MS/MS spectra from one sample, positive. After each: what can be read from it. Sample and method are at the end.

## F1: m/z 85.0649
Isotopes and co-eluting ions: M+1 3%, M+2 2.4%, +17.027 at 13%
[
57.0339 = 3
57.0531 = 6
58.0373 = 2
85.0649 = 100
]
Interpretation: Composition C5H9O+; not identified further. This scan alone may not settle the call. RT = 239 s Collision energy 30.

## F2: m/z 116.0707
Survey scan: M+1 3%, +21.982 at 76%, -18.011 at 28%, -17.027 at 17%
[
70.0653 = 100 <C4H8N+>
74.0600 = 2
74.0965 = 4
83.0214 = 2
116.0707 = 29 <C5H10NO2+ (precursor)>
]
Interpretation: Likely formula C5H9NO2 ([M+H]+, ion C5H10NO2+). Class: Carboxylic acids and derivatives. Confidence 0.82. RT = 239 s Collision energy 30.
Chance of each structure for C5H9NO2 [M+H]+: Proline, O=C(O)C1CCCN1, p=0.41; something else, p=0.59

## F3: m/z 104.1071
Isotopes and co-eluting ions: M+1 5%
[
58.0654 = 3 <C3H8N+ dimethyliminium>
59.0731 = 1
60.0811 = 27 <C3H10N+ protonated trimethylamine>
62.9293 = 16
104.1070 = 100 <C5H14NO+ (precursor)>
]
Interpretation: [M]+ of C5H14NO, probably Choline, C[N+](C)(C)CCO. Class: Organonitrogen compounds. Confidence 0.81. RT = 240 s Collision energy 30.
Chance of each structure for C5H14NO [M]+: Choline, C[N+](C)(C)CCO, p=0.81; something else, p=0.19

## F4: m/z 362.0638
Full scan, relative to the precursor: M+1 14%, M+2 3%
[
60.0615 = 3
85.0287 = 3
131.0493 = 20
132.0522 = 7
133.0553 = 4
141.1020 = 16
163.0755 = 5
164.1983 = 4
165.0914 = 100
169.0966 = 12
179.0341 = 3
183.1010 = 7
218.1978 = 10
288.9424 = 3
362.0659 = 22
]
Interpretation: Low-mass fragments fit 165.0914 C10H13O2+, 141.1020 C7H13N2O+. No confident formula. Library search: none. RT = 240 s Collision energy 30.

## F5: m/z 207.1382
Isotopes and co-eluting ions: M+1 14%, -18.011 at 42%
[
85.0285 = 8 <C4H5O2+>
91.0544 = 16 <C7H7+>
95.0857 = 12 <C7H11+>
109.0648 = 17 <C7H9O+>
119.0492 = 45 <C8H7O+>
119.0857 = 7 <C9H11+>
123.0805 = 14 <C8H11O+>
123.1171 = 8 <C9H15+>
133.1012 = 7 <C10H13+>
147.0441 = 48
147.1168 = 12 <C11H15+>
149.0960 = 13 <C10H13O+>
151.0754 = 17 <C9H11O2+>
161.0960 = 9 <C11H13O+>
175.0391 = 100
189.1276 = 16 <C13H17O+>
192.0418 = 11
207.1383 = 35 <C13H19O2+ (precursor)>
]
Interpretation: Composition C13H19O2+; not identified further. Confidence 0.98. RT = 240 s Collision energy 30.
Chance of each structure for C13H18O2 [M+H]+: 3,5,5-trimethyl-4-[(E)-3-oxobut-1-enyl]cyclohex-2-en-1-one, CC(=O)C=CC1C(C)=CC(=O)CC1(C)C, p=0.08; 4-Oxo-b-ionone, CC(=O)C=CC1=C(C)C(=O)CCC1(C)C, p=0.03; something else, p=0.89

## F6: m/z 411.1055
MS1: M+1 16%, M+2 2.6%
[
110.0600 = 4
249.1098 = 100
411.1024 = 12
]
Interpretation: Composition C17H24KO9+; not identified further. Another ion of the same compound would help confirm this. RT = 241 s Collision energy 30.

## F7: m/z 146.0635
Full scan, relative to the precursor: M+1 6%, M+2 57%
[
55.0548 = 61 <C4H7+>
58.9954 = 7 <C2H3S+>
61.0110 = 84 <C2H5S+>
65.0056 = 32 <CH5OS+>
70.0653 = 7 <C4H8N+>
73.9859 = 6
75.0263 = 26 <C3H7S+>
81.0333 = 15 <C5H5O+>
82.0651 = 55 <C5H8N+>
86.0597 = 9 <C4H8NO+>
87.0265 = 49 <C4H7S+>
98.0599 = 50 <C5H8NO+>
101.0420 = 50 <C5H9S+>
102.0552 = 6
121.9659 = 10
122.9698 = 8
129.0368 = 14 <C6H9OS+>
146.0629 = 100 <C6H12NOS+ (precursor)>
]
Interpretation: Likely formula C6H11NOS ([M+H]+, ion C6H12NOS+). Class: Sulfoxides. Confidence 0.81. RT = 241 s Collision energy 30.
Chance of each structure for C6H11NOS [M+H]+: 5-methylsulfinylpentyl nitrile, C[S+]([O-])CCCCC#N, p=0.60; something else, p=0.40

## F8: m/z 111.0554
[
55.0546 = 1
68.0496 = 3 <C4H6N+>
82.0526 = 29
83.0604 = 40 <C4H7N2+>
111.0553 = 100 <C5H7N2O+ (precursor)>
]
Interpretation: [M+H]+ of C5H6N2O, probably Imidazole-4-acetaldehyde, O=CCc1c[nH]cn1. Class: Azoles. Confidence 0.74. RT = 242 s Collision energy 30.
Chance of each structure for C5H6N2O [M+H]+: Imidazole-4-acetaldehyde, O=CCc1c[nH]cn1, p=0.74; something else, p=0.26

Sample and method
Organism or sample type: Arabidopsis thaliana
MS platform: Thermo Q Exactive HF hybrid Orbitrap
Material: plant tissue
Method: HILIC amide, positive mode
Title: Arabidopsis Nit1 knockout metabolomics
